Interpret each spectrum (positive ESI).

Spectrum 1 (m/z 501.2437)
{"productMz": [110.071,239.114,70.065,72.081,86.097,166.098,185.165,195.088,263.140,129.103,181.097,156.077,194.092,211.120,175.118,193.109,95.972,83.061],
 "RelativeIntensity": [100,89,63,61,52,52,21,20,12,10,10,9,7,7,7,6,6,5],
 "ion": ["C5H8N3+","C10H15N4O3+","C4H8N+","C4H10N+","C5H12N+","C8H12N3O+","C10H21N2O+","C8H11N4O2+","C14H19N2O3+","","C9H13N2O2+","C6H10N3O2+","C9H12N3O2+","C9H15N4O2+","C6H15N4O2+","C9H13N4O+","","C4H7N2+"]}
Result: Ion formula C24H33N6O6+; adduct and structure open. Likely class: Polypeptides. A better scan would help confirm this. RT 1.5 min.

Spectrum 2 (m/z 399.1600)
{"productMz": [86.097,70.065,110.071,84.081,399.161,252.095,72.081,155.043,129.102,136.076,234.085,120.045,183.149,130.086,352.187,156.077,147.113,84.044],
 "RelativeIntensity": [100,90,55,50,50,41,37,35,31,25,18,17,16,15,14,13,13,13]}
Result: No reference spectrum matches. No formula scored well. By mass alone: 156.077 C6H10N3O2+, 136.076 C8H10NO+, 130.086 C6H12NO2+, 86.097 C5H12N+, 84.081 C5H10N+, 84.044 C4H6NO+, 72.081 C4H10N+, 70.065 C4H8N+. RT 2.1 min.

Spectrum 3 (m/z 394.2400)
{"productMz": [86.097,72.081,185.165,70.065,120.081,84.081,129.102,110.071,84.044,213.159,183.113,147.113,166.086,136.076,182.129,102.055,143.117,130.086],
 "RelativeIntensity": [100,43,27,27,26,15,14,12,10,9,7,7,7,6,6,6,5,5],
 "ion": ["C5H12N+","C4H10N+","","C4H8N+","C8H10N+","C5H10N+","","","C4H6NO+","","","","C9H12NO2+","C8H10NO+","","C4H8NO2+","","C6H12NO2+"]}
Result: Ion formula probably C16H37NNaO8+. This ion alone may not settle the call. RT 2.2 min.

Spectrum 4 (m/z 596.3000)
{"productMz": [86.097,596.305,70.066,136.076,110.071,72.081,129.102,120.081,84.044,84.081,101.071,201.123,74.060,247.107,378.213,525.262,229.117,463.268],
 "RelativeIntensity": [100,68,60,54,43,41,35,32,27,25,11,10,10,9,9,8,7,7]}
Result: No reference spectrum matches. No formula scored well. By mass alone: 136.076 C8H10NO+, 120.081 C8H10N+, 110.071 C5H8N3+, 101.071 C4H9N2O+, 86.097 C5H12N+, 84.081 C5H10N+, 84.044 C4H6NO+, 74.060 C3H8NO+, 72.081 C4H10N+, 70.066 C4H8N+. RT 2.3 min.

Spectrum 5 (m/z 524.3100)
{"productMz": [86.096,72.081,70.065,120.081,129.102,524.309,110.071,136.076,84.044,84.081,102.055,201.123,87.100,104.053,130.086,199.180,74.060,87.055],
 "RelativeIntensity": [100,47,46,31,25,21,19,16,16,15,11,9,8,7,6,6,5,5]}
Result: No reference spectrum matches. No formula scored well. By mass alone: 130.086 C6H12NO2+, 120.081 C8H10N+, 102.055 C4H8NO2+, 87.055 C3H7N2O+, 86.096 C5H12N+, 84.081 C5H10N+, 84.044 C4H6NO+, 74.060 C3H8NO+, 72.081 C4H10N+, 70.065 C4H8N+. RT 2.8 min.

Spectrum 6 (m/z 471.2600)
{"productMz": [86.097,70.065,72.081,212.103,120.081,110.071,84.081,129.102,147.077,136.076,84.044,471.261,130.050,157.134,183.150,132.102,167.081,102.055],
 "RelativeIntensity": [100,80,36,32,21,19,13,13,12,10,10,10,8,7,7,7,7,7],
 "ion": ["C5H12N+","C4H8N+","C4H10N+","C9H14N3O3+","C8H10N+","C5H8N3+","C5H10N+","","C5H11N2O3+","C8H10NO+","C4H6NO+","precursor","C5H8NO3+","C8H17N2O+","C10H19N2O+","C6H14NO2+","C8H11N2O2+","C4H8NO2+"]}
Result: Ion formula probably C23H36N4NaO5+. This ion alone may not settle the call. RT 3.0 min.

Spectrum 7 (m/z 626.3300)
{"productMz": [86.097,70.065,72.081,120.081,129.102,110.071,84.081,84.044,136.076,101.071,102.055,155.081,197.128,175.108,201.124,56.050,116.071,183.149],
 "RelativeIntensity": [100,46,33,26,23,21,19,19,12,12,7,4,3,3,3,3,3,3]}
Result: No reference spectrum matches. No formula scored well. By mass alone: 120.081 C8H10N+, 110.071 C5H8N3+, 102.055 C4H8NO2+, 101.071 C4H9N2O+, 86.097 C5H12N+, 84.081 C5H10N+, 84.044 C4H6NO+, 72.081 C4H10N+, 70.065 C4H8N+. RT 3.6 min.

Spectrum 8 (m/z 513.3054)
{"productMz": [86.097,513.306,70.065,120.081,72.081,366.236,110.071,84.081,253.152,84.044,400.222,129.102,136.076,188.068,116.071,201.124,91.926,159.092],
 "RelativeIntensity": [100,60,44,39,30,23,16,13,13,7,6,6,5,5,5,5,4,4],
 "ion": ["C5H12N+","precursor","C4H8N+","C8H10N+","C4H10N+","C17H33N3NaO4+","C5H8N3+","C5H10N+","C11H22N2NaO3+","C4H6NO+","","","C8H10NO+","C9H11NNaO2+","C5H10NO2+","C9H17N2O3+","","C10H11N2+"]}
Result: Tentatively CC(C)CC(N)C(=O)NC(CC(C)C)C(=O)NC(C(=O)NC(Cc1ccccc1)C(=O)O)C(C)C or a related isomer (C26H42N4O5, [M+Na]+). Likely class: Polypeptides. This ion alone may not settle the call. RT 3.7 min.

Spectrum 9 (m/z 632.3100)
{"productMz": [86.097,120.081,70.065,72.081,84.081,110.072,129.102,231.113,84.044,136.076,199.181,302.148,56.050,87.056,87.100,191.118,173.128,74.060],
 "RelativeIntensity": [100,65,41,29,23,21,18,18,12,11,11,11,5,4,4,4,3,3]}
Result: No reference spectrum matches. No formula scored well. By mass alone: 120.081 C8H10N+, 86.097 C5H12N+, 84.081 C5H10N+, 84.044 C4H6NO+, 72.081 C4H10N+, 70.065 C4H8N+. RT 3.7 min.

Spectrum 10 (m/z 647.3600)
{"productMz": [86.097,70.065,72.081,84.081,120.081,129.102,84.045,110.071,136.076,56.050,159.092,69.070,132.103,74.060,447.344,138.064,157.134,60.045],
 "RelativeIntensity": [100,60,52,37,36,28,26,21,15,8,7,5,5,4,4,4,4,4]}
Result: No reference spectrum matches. Candidate ion formulas, none certain: C28H51N6O11+, score 0.09. By mass alone: 159.092 C10H11N2+, 136.076 C8H10NO+, 120.081 C8H10N+, 86.097 C5H12N+, 84.081 C5H10N+, 84.045 C4H6NO+, 72.081 C4H10N+, 70.065 C4H8N+, 56.050 C3H6N+. RT 4.0 min.

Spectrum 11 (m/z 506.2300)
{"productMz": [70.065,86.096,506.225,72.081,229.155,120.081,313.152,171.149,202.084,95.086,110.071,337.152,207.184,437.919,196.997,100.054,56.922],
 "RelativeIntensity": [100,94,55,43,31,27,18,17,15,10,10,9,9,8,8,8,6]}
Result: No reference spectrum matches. No formula scored well. By mass alone: 120.081 C8H10N+, 110.071 C5H8N3+, 95.086 C7H11+, 86.096 C5H12N+, 72.081 C4H10N+, 70.065 C4H8N+. RT 4.1 min.

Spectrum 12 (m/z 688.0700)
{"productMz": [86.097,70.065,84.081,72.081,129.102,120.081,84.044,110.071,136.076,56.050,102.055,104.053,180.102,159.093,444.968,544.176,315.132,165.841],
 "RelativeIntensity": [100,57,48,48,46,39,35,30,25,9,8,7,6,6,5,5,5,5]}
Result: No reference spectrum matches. No formula scored well. By mass alone: 120.081 C8H10N+, 110.071 C5H8N3+, 102.055 C4H8NO2+, 86.097 C5H12N+, 84.081 C5H10N+, 84.044 C4H6NO+, 72.081 C4H10N+, 70.065 C4H8N+, 56.050 C3H6N+. RT 4.3 min.

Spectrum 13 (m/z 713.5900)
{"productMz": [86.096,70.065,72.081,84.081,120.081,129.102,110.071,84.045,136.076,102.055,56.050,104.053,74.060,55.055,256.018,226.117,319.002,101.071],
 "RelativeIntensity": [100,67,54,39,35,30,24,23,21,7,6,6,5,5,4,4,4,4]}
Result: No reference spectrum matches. No formula scored well. By mass alone: 120.081 C8H10N+, 102.055 C4H8NO2+, 86.096 C5H12N+, 84.081 C5H10N+, 84.045 C4H6NO+, 74.060 C3H8NO+, 72.081 C4H10N+, 70.065 C4H8N+, 56.050 C3H6N+, 55.055 C4H7+. RT 4.3 min.

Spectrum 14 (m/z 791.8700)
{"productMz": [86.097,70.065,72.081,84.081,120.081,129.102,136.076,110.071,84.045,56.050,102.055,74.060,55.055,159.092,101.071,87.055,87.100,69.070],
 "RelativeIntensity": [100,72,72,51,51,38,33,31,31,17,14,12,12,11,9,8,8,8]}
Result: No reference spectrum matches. No formula scored well. By mass alone: 159.092 C10H11N2+, 136.076 C8H10NO+, 120.081 C8H10N+, 102.055 C4H8NO2+, 101.071 C4H9N2O+, 87.055 C3H7N2O+, 86.097 C5H12N+, 84.081 C5H10N+, 84.045 C4H6NO+, 74.060 C3H8NO+, 72.081 C4H10N+, 70.065 C4H8N+, 69.070 C5H9+, 56.050 C3H6N+, 55.055 C4H7+. RT 4.8 min.

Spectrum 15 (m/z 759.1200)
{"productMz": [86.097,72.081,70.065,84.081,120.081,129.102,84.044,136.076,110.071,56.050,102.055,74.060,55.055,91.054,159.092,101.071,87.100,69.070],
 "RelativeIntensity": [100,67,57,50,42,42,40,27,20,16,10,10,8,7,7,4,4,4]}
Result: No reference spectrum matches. Candidate ion formulas, none certain: C25H31N2O25+, score 0.17. By mass alone: 136.076 C8H10NO+, 120.081 C8H10N+, 110.071 C5H8N3+, 102.055 C4H8NO2+, 91.054 C7H7+, 86.097 C5H12N+, 84.081 C5H10N+, 84.044 C4H6NO+, 74.060 C3H8NO+, 72.081 C4H10N+, 70.065 C4H8N+, 56.050 C3H6N+, 55.055 C4H7+. RT 4.8 min.

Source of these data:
Organism or sample type: Mus musculus
Instrument: Q Exactive
Sample: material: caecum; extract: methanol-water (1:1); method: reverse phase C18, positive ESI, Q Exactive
Study: ABX 3D Mouse Plates 1-16
Tags: 3DMouse
Accession: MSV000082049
